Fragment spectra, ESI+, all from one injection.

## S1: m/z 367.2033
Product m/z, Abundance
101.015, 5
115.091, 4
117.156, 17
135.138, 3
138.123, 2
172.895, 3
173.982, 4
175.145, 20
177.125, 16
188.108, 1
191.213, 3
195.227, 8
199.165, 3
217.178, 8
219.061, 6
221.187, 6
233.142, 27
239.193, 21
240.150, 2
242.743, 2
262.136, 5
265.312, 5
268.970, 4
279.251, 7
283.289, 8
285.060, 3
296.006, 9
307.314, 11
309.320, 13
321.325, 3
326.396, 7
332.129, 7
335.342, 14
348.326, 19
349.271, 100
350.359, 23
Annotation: Fragments: 177.125 C7H17N2O3+, 175.145 C8H19N2O2+. Tentative composition C22H27N2O3+. Much of the strong signal is not assigned to this ion. Retention time: 3.2 min.

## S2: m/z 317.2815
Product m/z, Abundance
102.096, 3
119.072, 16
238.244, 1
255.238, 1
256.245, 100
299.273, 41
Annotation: Ion formula C17H37N2O3+; adduct and structure open. A better scan would help confirm this. Much of the strong signal is not assigned to this ion. Retention time: 3.3 min.

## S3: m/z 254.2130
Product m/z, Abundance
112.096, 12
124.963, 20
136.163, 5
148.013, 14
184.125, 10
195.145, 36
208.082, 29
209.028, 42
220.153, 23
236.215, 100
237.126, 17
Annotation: Ion formula C15H28NO2+; adduct and structure open. A better scan would help confirm this. Much of the strong signal is not assigned to this ion. Retention time: 3.3 min.

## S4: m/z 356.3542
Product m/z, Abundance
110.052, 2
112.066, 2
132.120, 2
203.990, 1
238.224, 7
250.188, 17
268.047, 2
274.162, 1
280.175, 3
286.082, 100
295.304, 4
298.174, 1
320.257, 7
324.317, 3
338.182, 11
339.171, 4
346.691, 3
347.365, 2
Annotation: Tentative composition C22H46NO2+. Much of the strong signal is not assigned to this ion. Retention time: 3.3 min.

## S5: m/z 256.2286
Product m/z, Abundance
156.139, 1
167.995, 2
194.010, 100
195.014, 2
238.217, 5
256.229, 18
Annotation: Ion formula C15H30NO2+; adduct and structure open. A better scan would help confirm this. Much of the strong signal is not assigned to this ion. Retention time: 3.4 min.

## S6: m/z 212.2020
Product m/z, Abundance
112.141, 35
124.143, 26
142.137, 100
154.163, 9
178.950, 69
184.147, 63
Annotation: Tentative composition C13H26NO+. A better scan would help confirm this. Much of the strong signal is not assigned to this ion. Retention time: 3.4 min.

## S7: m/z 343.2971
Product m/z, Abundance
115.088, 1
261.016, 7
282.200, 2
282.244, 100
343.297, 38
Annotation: Tentative composition C19H39N2O3+. Retention time: 3.4 min.

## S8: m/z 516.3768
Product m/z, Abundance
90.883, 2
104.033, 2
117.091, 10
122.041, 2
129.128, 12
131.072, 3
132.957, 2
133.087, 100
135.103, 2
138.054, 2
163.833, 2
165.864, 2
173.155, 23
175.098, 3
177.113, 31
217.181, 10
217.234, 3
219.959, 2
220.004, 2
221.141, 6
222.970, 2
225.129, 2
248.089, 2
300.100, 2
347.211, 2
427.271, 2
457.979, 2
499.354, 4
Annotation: Peaks explained: 177.113 C8H17O4+, 133.087 C6H13O3+. Tentatively CCCCCCOCCOCCOCCOCCOCCOCCOCCOCCOCCO (C24H50O10, [M+NH4]+). Retention time: 3.4 min.
Chance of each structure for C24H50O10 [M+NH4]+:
- CCCCCCOCCOCCOCCOCCOCCOCCOCCOCCOCCO 61%
- CCC(C)CCOCCOCCOCCOCCOCCOCCOCCOCCOCCO (in silico) 3%
- none of these 36%

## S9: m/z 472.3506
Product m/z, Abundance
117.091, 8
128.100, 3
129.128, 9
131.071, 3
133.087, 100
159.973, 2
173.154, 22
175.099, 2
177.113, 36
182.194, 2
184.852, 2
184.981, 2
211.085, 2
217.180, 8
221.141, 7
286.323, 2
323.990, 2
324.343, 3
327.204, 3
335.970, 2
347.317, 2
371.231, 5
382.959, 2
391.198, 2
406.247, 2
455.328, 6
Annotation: Main product ions: 177.113 C8H17O4+, 133.087 C6H13O3+. Tentatively CCCCCCOCCOCCOCCOCCOCCOCCOCCOCCO (C22H46O9, [M+NH4]+). Likely class: Organooxygen compounds. Retention time: 3.5 min.
Chance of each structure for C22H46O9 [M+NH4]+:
- CCCCCCOCCOCCOCCOCCOCCOCCOCCOCCO 65%
- CCC(C)CCOCCOCCOCCOCCOCCOCCOCCOCCO 8%
- none of these 27%

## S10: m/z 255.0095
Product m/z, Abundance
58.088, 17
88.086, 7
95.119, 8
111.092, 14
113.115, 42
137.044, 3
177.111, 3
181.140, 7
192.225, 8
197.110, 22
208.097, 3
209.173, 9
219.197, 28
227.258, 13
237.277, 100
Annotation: Tentative composition C10H11N2S3+. A better scan would help confirm this. Much of the strong signal is not assigned to this ion. Retention time: 3.5 min.

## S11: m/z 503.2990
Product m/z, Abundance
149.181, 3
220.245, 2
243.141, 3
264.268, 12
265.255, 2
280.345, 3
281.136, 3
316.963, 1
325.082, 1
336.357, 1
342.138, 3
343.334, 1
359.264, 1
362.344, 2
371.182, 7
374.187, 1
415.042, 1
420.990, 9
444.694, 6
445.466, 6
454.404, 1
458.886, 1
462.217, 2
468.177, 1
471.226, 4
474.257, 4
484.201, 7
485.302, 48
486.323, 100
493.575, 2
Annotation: Tentative composition C24H43N2O9+. This ion alone may not settle the call. Much of the strong signal is not assigned to this ion. Retention time: 3.5 min.

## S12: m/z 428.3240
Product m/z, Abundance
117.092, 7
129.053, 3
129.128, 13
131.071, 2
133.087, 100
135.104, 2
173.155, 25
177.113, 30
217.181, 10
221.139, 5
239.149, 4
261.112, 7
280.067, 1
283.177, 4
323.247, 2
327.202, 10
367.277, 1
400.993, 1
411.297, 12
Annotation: Main product ions: 411.297 C20H43O8+, 217.181 C12H25O3+, 177.113 C8H17O4+, 173.155 C10H21O2+, 133.087 C6H13O3+, 129.128 C8H17O+. Tentatively CCCCCCOCCOCCOCCOCCOCCOCCOCCO (C20H42O8, [M+NH4]+). Likely class: Organooxygen compounds. Retention time: 3.5 min.
Chance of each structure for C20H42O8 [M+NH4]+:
- CCCCCCOCCOCCOCCOCCOCCOCCOCCO 51%
- CCC(C)CCOCCOCCOCCOCCOCCOCCOCCO 10%
- CC(C)(C)CCOCCOCCOCCOCCOCCOCCOCCO 6%
- CCCC(C)COCCOCCOCCOCCOCCOCCOCCO 3%
- none of these 30%

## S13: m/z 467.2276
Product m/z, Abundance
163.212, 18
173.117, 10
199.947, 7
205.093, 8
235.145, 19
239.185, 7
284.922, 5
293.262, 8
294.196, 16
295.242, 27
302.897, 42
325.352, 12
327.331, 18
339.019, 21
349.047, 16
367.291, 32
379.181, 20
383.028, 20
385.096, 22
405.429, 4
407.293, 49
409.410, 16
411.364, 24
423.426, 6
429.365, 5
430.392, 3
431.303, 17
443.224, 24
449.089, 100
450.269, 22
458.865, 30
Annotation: Tentative composition C22H36NaO9+. This ion alone may not settle the call. Much of the strong signal is not assigned to this ion. Retention time: 3.5 min.

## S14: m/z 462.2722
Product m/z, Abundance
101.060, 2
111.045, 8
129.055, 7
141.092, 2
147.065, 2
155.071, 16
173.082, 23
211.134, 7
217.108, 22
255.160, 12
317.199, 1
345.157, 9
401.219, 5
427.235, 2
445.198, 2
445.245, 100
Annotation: Likely formula C22H36O9 ([M+NH4]+, ion C22H40NO9+). Retention time: 3.6 min.

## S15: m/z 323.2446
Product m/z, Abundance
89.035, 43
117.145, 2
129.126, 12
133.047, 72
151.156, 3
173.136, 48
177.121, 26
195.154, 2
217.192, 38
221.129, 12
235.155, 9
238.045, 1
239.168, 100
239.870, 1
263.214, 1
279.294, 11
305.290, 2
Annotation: Ion formula C16H35O6+; adduct and structure open. A better scan would help confirm this. Much of the strong signal is not assigned to this ion. Retention time: 3.7 min.

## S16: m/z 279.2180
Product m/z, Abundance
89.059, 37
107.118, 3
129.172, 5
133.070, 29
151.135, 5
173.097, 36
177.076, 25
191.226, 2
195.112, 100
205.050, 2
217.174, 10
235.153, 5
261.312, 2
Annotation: Ion formula C14H31O5+; adduct and structure open. A better scan would help confirm this. Much of the strong signal is not assigned to this ion. Retention time: 3.7 min.

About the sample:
Source: Homo sapiens
MS platform: LTQ Orbitrap Velos
Study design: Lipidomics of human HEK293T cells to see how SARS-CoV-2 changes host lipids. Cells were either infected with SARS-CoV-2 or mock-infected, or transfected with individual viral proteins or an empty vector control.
Strain: HEK293T
Material: cells
Time: 48 h
Treatment: viral protein NSP7 plasmid
Study: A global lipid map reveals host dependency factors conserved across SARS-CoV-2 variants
